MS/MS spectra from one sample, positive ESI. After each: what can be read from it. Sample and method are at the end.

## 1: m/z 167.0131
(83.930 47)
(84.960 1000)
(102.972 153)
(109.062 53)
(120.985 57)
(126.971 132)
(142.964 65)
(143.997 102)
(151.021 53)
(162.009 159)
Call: Reads as inorganic or metal-containing ion. Elutes at 0.9 min.

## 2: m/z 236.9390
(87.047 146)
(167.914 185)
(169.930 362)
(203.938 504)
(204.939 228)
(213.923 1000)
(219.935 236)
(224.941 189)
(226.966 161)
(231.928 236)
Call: Reads as inorganic or metal-containing ion. This scan alone may not settle the call. Elutes at 0.9 min.

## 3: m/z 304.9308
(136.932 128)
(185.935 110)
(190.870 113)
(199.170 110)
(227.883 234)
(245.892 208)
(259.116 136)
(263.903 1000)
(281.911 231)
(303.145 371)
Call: Reads as inorganic or metal-containing ion. This scan alone may not settle the call. Elutes at 0.9 min.

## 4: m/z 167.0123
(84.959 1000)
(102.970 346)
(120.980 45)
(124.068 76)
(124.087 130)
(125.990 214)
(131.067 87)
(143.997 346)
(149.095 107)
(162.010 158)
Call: Likely calcium adduct ion: CaC5H7N2O2+. Elutes at 1.0 min.

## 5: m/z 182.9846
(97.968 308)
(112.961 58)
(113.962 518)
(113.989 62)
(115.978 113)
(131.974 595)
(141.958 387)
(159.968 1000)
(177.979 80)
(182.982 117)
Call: Reads as inorganic or metal-containing ion. Elutes at 1.0 min.

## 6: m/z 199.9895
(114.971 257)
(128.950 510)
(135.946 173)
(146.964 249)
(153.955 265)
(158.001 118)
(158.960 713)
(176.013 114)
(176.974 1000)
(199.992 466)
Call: Reads as inorganic or metal-containing ion. Elutes at 1.0 min.

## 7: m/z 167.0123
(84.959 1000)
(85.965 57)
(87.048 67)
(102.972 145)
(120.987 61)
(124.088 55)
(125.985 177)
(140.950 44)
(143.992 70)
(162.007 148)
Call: Reads as inorganic or metal-containing ion. Elutes at 1.0 min.

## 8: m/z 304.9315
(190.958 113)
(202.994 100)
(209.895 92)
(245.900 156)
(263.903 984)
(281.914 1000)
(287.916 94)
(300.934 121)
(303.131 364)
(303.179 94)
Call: Reads as inorganic or metal-containing ion. This scan alone may not settle the call. Elutes at 1.0 min.

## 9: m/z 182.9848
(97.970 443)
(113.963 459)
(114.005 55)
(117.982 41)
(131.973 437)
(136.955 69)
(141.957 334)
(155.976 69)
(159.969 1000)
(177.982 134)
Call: Reads as inorganic or metal-containing ion. Elutes at 1.0 min.

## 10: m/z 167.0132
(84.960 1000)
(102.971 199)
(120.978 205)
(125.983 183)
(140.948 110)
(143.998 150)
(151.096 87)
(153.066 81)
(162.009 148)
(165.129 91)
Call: Reads as inorganic or metal-containing ion. Elutes at 1.0 min.

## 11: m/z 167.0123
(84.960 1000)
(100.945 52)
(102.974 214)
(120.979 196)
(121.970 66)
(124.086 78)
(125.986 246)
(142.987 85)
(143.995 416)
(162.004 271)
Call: Reads as inorganic or metal-containing ion. Elutes at 1.0 min.

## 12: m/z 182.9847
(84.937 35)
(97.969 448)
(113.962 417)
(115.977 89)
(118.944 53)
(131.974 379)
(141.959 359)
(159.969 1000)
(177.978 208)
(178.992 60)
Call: Reads as inorganic or metal-containing ion. Elutes at 1.0 min.

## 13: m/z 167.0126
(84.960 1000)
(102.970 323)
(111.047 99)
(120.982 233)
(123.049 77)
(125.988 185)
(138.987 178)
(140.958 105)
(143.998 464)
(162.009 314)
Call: Reads as inorganic or metal-containing ion. Elutes at 1.0 min.

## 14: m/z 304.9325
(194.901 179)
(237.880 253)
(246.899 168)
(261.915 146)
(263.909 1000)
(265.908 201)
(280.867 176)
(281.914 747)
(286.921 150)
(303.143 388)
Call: Reads as inorganic or metal-containing ion. This scan alone may not settle the call. Elutes at 1.1 min.

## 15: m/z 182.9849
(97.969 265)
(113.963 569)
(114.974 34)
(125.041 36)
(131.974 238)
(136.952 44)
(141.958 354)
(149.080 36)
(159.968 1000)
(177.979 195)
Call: Reads as inorganic or metal-containing ion. Elutes at 1.1 min.

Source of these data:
Instrument: maXis
Sample metadata: run type: blank; method: RP C18 LC-MS/MS positive, maXis qTOF
Project: AMG 500 antibiotics 09222016
